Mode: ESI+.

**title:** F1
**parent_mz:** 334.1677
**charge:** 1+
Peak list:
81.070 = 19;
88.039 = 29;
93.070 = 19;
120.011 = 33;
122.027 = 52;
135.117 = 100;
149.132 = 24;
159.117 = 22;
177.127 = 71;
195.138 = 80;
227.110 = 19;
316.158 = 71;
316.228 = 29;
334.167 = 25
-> Tentative composition C15H28NO5S+. Confidence 0.63. Elutes at 10.5 min.
Peaks:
- m/z 334.167 C15H28NO5S+ precursor
- m/z 316.158 C15H26NO4S+ loss of H2O
- m/z 227.110 C12H19O2S+
- m/z 195.138 C12H19O2+
- m/z 177.127 C12H17O+
- m/z 159.117 C12H15+
- m/z 149.132 C11H17+
- m/z 135.117 C10H15+
- m/z 122.027 C3H8NO2S+
- m/z 120.011 C3H6NO2S+
- m/z 93.070 C7H9+
- m/z 88.039 C3H6NO2+
- m/z 81.070 C6H9+

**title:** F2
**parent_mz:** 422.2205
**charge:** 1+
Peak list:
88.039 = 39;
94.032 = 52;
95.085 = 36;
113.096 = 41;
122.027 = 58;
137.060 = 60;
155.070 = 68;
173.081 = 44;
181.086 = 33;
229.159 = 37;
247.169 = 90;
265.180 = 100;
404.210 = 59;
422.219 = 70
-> Neutral losses: H2O to 404.210. Candidate ion formulas, none certain: C19H36NO7S+ (88% of fragment height). If right, neutral C19H35NO7S, [M+H]+. Assuming C19H36NO7S+: fragment formulas: 404.210 C19H34NO6S+, 265.180 C16H25O3+, 247.169 C16H23O2+, 229.159 C16H21O+, 181.086 C10H13O3+, 173.081 C8H13O4+, 155.070 C8H11O3+, 137.060 C8H9O2+, 122.027 C3H8NO2S+, 113.096 C7H13O+, 95.085 C7H11+, 94.032 C2H8NOS+, 88.039 C3H6NO2+. Elutes at 10.5 min.

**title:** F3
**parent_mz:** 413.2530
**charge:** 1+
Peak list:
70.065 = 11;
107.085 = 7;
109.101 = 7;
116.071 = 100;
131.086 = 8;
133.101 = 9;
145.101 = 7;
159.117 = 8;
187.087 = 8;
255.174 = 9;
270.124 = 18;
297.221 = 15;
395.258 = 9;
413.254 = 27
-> Small ions: 159.117 C12H15+, 145.101 C11H13+, 133.101 C10H13+, 131.086 C10H11+, 116.071 C5H10NO2+, 109.101 C8H13+, 107.085 C8H11+, 70.065 C4H8N+. Elutes at 10.5 min.

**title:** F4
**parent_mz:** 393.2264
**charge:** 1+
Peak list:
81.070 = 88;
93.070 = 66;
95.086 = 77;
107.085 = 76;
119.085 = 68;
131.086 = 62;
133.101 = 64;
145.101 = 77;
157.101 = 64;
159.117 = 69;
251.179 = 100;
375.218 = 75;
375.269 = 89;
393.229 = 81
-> Ion C22H33O6+, likely [M+H]+ of C22H32O6; structure open. Confidence 0.82. Elutes at 10.5 min.
Peaks:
- m/z 393.229 C22H33O6+ precursor
- m/z 375.218 C22H31O5+ loss of H2O
- m/z 251.179 C19H23+
- m/z 159.117 C12H15+
- m/z 157.101 C12H13+
- m/z 145.101 C11H13+
- m/z 133.101 C10H13+
- m/z 131.086 C10H11+
- m/z 119.085 C9H11+
- m/z 107.085 C8H11+
- m/z 95.086 C7H11+
- m/z 93.070 C7H9+
- m/z 81.070 C6H9+

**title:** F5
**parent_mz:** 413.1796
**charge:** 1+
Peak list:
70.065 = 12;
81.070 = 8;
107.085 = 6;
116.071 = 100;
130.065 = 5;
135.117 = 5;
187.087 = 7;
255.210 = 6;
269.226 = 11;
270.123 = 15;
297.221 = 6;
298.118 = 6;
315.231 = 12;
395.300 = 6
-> Small ions: 116.071 C5H10NO2+, 107.085 C8H11+, 81.070 C6H9+, 70.065 C4H8N+. Elutes at 10.5 min.

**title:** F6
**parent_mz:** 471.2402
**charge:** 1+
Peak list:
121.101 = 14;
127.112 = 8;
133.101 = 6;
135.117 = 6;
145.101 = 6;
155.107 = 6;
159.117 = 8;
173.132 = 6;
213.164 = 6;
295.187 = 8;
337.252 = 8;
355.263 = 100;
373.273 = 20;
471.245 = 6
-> Tentative composition C24H39O7S+. Some main peaks are unassigned, so the spectrum may be mixed. Elutes at 10.6 min.

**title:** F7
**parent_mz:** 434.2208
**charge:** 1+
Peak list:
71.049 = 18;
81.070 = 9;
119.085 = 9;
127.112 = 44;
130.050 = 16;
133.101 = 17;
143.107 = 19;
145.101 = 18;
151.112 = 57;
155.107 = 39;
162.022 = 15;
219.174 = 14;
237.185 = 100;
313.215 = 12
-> Small ions: 155.107 C9H15O2+, 151.112 C10H15O+, 145.101 C11H13+, 143.107 C8H15O2+, 133.101 C10H13+, 130.050 C5H8NO3+, 127.112 C8H15O+, 119.085 C9H11+, 81.070 C6H9+, 71.049 C4H7O+. Elutes at 10.5 min.

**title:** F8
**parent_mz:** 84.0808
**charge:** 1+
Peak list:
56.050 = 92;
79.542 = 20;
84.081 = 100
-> Ion C5H10N+, likely [M+H]+ of C5H9N; structure open. A better scan would help confirm this. Confidence 0.90. Elutes at 10.5 min.
Peaks:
- m/z 84.081 C5H10N+ precursor
- m/z 56.050 C3H6N+ loss of C2H4
Chance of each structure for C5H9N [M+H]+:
- Pentanenitrile, CCCCC#N (0.31)
- 2-Methylbutyronitrile, CCC(C)C#N (0.05)
- 1-methyl-1-azaspiro[2.2]pentane, CN1CC12CC2 (0.03)
- other (0.61)

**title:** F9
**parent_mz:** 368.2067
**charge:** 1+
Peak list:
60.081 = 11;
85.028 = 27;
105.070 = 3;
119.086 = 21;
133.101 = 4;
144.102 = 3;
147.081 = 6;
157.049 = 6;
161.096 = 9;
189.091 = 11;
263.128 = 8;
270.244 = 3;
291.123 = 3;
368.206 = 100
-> Ion C19H30NO6+, likely [M+H]+ of C19H29NO6; structure open. Likely class: Fatty Acyls. Confidence 0.85. Elutes at 10.6 min.
Peaks:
- m/z 368.206 C19H30NO6+ precursor
- m/z 291.123 C16H19O5+ loss of C3H11NO
- m/z 263.128 C15H19O4+
- m/z 189.091 C12H13O2+
- m/z 161.096 C11H13O+
- m/z 157.049 C7H9O4+
- m/z 147.081 C10H11O+
- m/z 144.102 C7H14NO2+
- m/z 133.101 C10H13+
- m/z 119.086 C9H11+
- m/z 105.070 C8H9+
- m/z 85.028 C4H5O2+
- m/z 60.081 C3H10N+

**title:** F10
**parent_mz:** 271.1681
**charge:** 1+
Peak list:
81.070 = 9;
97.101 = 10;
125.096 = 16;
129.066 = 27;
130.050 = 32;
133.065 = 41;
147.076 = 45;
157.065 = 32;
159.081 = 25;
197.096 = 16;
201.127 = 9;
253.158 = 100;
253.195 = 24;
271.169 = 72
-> Tentative composition C18H23O2+. Confidence 0.80. Elutes at 10.6 min.
Peaks:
- m/z 271.169 C18H23O2+ precursor
- m/z 253.158 C18H21O+ loss of H2O
- m/z 201.127 C14H17O+ loss of C4H6O
- m/z 197.096 C14H13O+ loss of C4H10O
- m/z 159.081 C11H11O+
- m/z 157.065 C11H9O+
- m/z 133.065 C9H9O+
- m/z 125.096 C8H13O+
- m/z 97.101 C7H13+
- m/z 81.070 C6H9+

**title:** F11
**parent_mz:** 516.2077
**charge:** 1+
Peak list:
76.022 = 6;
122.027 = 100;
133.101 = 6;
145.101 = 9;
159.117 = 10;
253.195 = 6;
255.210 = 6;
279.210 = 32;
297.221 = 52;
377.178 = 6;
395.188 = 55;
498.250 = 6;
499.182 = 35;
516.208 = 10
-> Ion C24H38NO7S2+, likely [M+H]+ of C24H37NO7S2; structure open. Confidence 0.70. Elutes at 10.6 min.
Peaks:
- m/z 516.208 C24H38NO7S2+ precursor
- m/z 499.182 C24H35O7S2+ loss of NH3
- m/z 395.188 C21H31O5S+
- m/z 377.178 C21H29O4S+
- m/z 297.221 C21H29O+
- m/z 279.210 C21H27+
- m/z 255.210 C19H27+
- m/z 253.195 C19H25+
- m/z 159.117 C12H15+
- m/z 145.101 C11H13+
- m/z 133.101 C10H13+
- m/z 122.027 C3H8NO2S+
- m/z 76.022 C2H6NS+
Chance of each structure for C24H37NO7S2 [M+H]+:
- CC(=O)C1C(SCC(N)C(=O)O)CC2C3CC=C4CC(OS(=O)(=O)O)CCC4(C)C3CCC21C (in silico) (0.15)
- other (0.85)

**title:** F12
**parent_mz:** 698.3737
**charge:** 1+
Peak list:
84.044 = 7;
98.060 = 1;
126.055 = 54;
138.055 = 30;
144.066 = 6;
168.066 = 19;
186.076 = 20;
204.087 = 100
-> Tentative composition C35H56NO13+. Confidence 0.58. Elutes at 10.5 min.
Peaks:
- m/z 204.087 C8H14NO5+
- m/z 186.076 C8H12NO4+
- m/z 168.066 C8H10NO3+
- m/z 144.066 C6H10NO3+
- m/z 138.055 C7H8NO2+
- m/z 126.055 C6H8NO2+
- m/z 84.044 C4H6NO+

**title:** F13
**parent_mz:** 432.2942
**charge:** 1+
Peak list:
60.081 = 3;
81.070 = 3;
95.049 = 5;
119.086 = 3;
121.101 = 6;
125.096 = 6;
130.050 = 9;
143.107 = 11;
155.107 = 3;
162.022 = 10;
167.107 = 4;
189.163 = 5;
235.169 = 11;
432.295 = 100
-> Small ions: 155.107 C9H15O2+, 143.107 C8H15O2+, 130.050 C5H8NO3+, 125.096 C8H13O+, 121.101 C9H13+, 119.086 C9H11+, 95.049 C6H7O+, 81.070 C6H9+, 60.081 C3H10N+. Elutes at 10.5 min.

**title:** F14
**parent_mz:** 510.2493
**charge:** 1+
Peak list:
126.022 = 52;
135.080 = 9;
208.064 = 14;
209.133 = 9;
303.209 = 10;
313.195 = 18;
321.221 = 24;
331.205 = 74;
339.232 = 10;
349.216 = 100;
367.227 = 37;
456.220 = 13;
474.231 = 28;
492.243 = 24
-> Tentative composition C26H40NO7S+. Confidence 0.58. Elutes at 10.6 min.
Peaks:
- m/z 492.243 C26H38NO6S+ loss of H2O
- m/z 474.231 C26H36NO5S+ loss of 2 H2O
- m/z 456.220 C26H34NO4S+ loss of 3 H2O
- m/z 367.227 C24H31O3+
- m/z 349.216 C24H29O2+
- m/z 339.232 C23H31O2+
- m/z 331.205 C24H27O+
- m/z 321.221 C23H29O+
- m/z 313.195 C24H25+
- m/z 209.133 C16H17+
- m/z 208.064 C7H14NO4S+
- m/z 135.080 C9H11O+
- m/z 126.022 C2H8NO3S+

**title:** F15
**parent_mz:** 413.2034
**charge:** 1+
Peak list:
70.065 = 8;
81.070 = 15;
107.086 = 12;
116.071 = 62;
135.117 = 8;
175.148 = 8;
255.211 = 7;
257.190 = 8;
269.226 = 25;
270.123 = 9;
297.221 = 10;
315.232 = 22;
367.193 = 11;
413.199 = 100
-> Small ions: 135.117 C10H15+, 116.071 C5H10NO2+, 107.086 C8H11+, 81.070 C6H9+, 70.065 C4H8N+. Elutes at 10.6 min.

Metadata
Organism or sample type: Homo sapiens
This injection: material: meconium; method: LC-MS/MS positive, data-dependent MS2 setting IE0
Dataset: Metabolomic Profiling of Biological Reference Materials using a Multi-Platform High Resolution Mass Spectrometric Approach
Keywords: Metabolomics, Biofluid
